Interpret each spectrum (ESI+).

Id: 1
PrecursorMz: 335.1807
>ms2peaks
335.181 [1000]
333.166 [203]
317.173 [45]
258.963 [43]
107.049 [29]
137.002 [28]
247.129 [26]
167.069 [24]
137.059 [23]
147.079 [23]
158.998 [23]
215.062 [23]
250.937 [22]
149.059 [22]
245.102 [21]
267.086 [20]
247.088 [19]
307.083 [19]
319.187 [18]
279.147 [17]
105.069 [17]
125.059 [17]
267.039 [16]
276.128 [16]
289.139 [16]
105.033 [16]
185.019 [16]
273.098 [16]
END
Precursor loses H2O to 317.173. Candidate ion formulas, none certain: C14H27N2O7+ 0.51. The first would be C14H26N2O7 as [M+H]+. If C14H27N2O7+: assigned ions: 317.173 C14H25N2O6+, 289.139 C12H21N2O6+, 279.147 C12H23O7+, 247.129 C10H19N2O5+, 245.102 C11H17O6+, 167.069 C9H11O3+, 149.059 C9H9O2+, 147.079 C10H11O+, 137.059 C8H9O2+, 125.059 C7H9O2+, 107.049 C7H7O+, 105.069 C8H9+, 105.033 C7H5O+. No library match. Elutes at 244 s.

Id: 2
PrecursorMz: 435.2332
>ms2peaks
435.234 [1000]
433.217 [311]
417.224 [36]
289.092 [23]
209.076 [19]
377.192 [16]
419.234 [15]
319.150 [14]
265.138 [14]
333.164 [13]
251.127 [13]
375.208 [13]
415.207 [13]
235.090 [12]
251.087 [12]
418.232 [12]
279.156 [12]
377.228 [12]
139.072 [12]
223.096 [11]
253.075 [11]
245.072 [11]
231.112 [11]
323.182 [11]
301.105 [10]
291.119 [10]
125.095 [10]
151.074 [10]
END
Precursor loses H2O to 417.224. Candidate ion formulas, none certain: C23H35N2O4S+ 0.22. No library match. Elutes at 255 s.

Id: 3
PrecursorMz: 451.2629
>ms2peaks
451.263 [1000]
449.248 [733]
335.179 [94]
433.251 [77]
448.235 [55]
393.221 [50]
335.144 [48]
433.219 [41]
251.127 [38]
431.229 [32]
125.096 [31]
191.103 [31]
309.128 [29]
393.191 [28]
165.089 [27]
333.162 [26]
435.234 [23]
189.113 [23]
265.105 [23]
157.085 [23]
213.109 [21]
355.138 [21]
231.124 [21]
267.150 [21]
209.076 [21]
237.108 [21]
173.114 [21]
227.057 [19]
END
Precursor loses H2O to 433.251. Candidate ion formulas, none certain: C20H39N2O9+ 0.25. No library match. Elutes at 259 s.

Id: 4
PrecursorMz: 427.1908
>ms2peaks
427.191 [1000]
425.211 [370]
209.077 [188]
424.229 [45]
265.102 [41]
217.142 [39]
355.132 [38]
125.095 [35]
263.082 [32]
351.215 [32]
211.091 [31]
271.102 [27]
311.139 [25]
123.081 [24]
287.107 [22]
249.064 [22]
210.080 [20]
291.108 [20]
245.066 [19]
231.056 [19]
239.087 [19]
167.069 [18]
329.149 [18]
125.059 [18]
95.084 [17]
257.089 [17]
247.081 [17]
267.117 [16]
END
Ion formula probably C19H32NaO9+. Another ion of the same compound would help confirm this. Elutes at 261 s.

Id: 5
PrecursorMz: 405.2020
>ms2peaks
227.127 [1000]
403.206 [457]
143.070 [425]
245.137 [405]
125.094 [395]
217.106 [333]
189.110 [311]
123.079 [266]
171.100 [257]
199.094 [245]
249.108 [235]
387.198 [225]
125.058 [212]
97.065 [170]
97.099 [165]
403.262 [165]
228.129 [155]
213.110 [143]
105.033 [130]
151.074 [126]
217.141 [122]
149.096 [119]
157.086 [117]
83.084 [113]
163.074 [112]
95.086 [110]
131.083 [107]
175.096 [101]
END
Fragments with one fitting formula: 97.099 C7H13+, 83.084 C6H11+. No confident formula. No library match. Elutes at 263 s.

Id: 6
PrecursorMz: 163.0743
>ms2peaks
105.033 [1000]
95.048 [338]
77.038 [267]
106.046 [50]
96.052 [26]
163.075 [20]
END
Ion formula probably C10H11O2+. This scan alone may not settle the call. Confidence 0.81. Elutes at 270 s.
Fragment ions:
  77.038 C6H5+ loss of C4H6O2
  95.048 C6H7O+ loss of C4H4O
  105.033 C7H5O+ loss of C3H6O
  163.075 C10H11O2+ precursor
Candidates, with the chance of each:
  0.25 Benzoylacetone, CC(=O)CC(=O)c1ccccc1 as [M+H]+
  0.04 2-hydroxypropyl benzoate, CC(O)COC(=O)c1ccccc1 as [M+H-H2O]+
  0.03 Allyl benzoate, C=CCOC(=O)c1ccccc1 as [M+H]+
  0.68 not listed

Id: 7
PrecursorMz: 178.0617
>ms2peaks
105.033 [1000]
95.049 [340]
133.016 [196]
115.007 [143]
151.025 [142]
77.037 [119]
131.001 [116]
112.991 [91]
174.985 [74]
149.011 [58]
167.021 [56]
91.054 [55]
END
Ion formula probably C8H8N3O2+. Confidence 0.58. Elutes at 271 s.
Fragment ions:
  77.037 C6H5+
  91.054 C7H7+ loss of CHN3O2
  95.049 C6H7O+ loss of C2HN3O
  105.033 C7H5O+ loss of CH3N3O
Candidates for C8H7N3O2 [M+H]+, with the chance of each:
  0.17 azidomethyl benzoate, [N-]=[N+]=NCOC(=O)c1ccccc1
  0.05 N-carbamoyliminobenzamide, NC(=O)N=NC(=O)c1ccccc1
  0.78 not listed

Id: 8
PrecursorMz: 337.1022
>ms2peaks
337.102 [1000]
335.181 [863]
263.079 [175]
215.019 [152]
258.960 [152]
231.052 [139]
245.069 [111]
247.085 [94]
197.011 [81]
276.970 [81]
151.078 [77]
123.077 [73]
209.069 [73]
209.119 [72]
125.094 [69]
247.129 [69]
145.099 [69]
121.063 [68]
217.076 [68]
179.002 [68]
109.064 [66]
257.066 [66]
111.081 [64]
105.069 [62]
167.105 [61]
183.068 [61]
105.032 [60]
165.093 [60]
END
Ion formula probably C18H18NaO5+. Another ion of the same compound would help confirm this. Elutes at 274 s.

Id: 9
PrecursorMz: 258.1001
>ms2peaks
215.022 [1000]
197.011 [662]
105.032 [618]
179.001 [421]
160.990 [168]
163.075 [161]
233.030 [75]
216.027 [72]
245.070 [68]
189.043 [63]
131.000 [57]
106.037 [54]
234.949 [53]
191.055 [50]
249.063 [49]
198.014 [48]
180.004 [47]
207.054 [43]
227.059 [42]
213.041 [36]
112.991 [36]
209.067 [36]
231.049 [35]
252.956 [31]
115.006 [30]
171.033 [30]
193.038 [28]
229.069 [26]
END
Probably not a sample metabolite as such: calcium adduct ion, CaC10H20NO4+. Confidence 0.52. Elutes at 275 s.

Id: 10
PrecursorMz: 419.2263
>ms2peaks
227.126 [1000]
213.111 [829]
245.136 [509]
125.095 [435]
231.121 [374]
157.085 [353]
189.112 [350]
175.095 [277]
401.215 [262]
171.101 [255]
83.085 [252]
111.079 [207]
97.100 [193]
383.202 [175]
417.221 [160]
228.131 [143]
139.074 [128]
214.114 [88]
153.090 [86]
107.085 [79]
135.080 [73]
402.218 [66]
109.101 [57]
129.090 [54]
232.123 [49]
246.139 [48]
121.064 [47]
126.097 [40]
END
Ion formula probably C20H35O9+. Elutes at 276 s.
Fragment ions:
  83.085 C6H11+
  97.100 C7H13+
  107.085 C8H11+
  109.101 C8H13+
  111.079 C7H11O+
  121.064 C8H9O+
  125.095 C8H13O+
  129.090 C7H13O2+
  135.080 C9H11O+
  139.074 C8H11O2+
  153.090 C9H13O2+
  157.085 C8H13O3+
  171.101 C9H15O3+
  175.095 C8H15O4+
  189.112 C9H17O4+
  213.111 C11H17O4+
  227.126 C12H19O4+
  231.121 C11H19O5+
  245.136 C12H21O5+
  383.202 C20H31O7+ loss of 2 H2O
  401.215 C20H33O8+ loss of H2O

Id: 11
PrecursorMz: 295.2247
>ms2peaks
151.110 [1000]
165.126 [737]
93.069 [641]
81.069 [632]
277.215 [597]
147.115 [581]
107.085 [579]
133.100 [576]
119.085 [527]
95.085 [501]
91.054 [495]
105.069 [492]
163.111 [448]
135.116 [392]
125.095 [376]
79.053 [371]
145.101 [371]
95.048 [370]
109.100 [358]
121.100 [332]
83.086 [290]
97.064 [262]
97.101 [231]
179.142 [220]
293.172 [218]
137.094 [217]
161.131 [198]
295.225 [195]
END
A weak lead: FA 18:3;O, C18H30O3, [M+H]+. Confidence 0.69. Elutes at 280 s.
Fragment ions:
  79.053 C6H7+
  81.069 C6H9+
  83.086 C6H11+
  91.054 C7H7+
  93.069 C7H9+
  95.048 C6H7O+
  95.085 C7H11+
  97.064 C6H9O+
  97.101 C7H13+
  105.069 C8H9+
  107.085 C8H11+
  109.100 C8H13+
  119.085 C9H11+
  121.100 C9H13+
  125.095 C8H13O+
  133.100 C10H13+
  135.116 C10H15+
  145.101 C11H13+
  151.110 C10H15O+
  161.131 C12H17+
  163.111 C11H15O+
  165.126 C11H17O+
  179.142 C12H19O+
  277.215 C18H29O2+ loss of H2O
  295.225 C18H31O3+ precursor

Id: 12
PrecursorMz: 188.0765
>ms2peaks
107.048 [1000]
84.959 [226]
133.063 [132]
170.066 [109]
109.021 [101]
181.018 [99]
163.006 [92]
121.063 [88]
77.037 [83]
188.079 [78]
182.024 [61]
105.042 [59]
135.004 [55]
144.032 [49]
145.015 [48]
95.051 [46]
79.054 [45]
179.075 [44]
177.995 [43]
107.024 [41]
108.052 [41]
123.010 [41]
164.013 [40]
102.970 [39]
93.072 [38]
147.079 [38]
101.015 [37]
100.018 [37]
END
Precursor loses H2O to 170.066. No confident formula. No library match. Elutes at 290 s.

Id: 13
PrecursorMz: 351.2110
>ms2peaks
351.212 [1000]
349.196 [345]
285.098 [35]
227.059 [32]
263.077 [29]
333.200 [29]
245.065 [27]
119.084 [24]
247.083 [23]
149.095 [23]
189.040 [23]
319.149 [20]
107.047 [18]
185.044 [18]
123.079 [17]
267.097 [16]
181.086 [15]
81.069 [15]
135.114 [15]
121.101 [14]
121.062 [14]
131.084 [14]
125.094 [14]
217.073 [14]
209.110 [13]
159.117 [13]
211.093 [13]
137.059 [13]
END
Candidate ion formulas, none certain: C15H31N2O7+ 0.18. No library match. Elutes at 293 s.

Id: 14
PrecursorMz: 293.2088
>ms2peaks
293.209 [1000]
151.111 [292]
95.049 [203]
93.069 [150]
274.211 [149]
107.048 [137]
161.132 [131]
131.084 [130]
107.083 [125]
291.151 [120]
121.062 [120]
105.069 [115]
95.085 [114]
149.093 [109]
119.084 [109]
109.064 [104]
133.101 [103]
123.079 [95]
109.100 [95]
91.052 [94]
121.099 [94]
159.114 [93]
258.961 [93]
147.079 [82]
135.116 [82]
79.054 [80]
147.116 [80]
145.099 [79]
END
Ion formula probably C18H29O3+. Confidence 0.56. Elutes at 297 s.
Fragment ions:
  79.054 C6H7+
  91.052 C7H7+
  93.069 C7H9+
  95.049 C6H7O+
  95.085 C7H11+
  105.069 C8H9+
  107.048 C7H7O+
  109.064 C7H9O+
  109.100 C8H13+
  119.084 C9H11+
  123.079 C8H11O+
  131.084 C10H11+
  133.101 C10H13+
  135.116 C10H15+
  147.079 C10H11O+
  147.116 C11H15+
  151.111 C10H15O+
  161.132 C12H17+
  293.209 C18H29O3+ precursor

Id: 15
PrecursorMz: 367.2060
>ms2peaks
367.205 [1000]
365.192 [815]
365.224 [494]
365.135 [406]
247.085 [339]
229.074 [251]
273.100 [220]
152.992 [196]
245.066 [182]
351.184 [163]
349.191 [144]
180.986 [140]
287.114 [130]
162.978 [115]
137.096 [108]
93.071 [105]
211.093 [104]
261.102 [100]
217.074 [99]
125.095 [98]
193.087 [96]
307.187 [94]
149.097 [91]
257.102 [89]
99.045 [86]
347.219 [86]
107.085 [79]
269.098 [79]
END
Precursor loses C2H4O2 to 307.187. Fragments with one fitting formula: 93.071 C7H9+. No confident formula. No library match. Elutes at 302 s.

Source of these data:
Organism or sample type: Homo sapiens
Instrument: impact
Run details: method: C18 RP-UHPLC, positive mode, Bruker Maxis Impact
Title: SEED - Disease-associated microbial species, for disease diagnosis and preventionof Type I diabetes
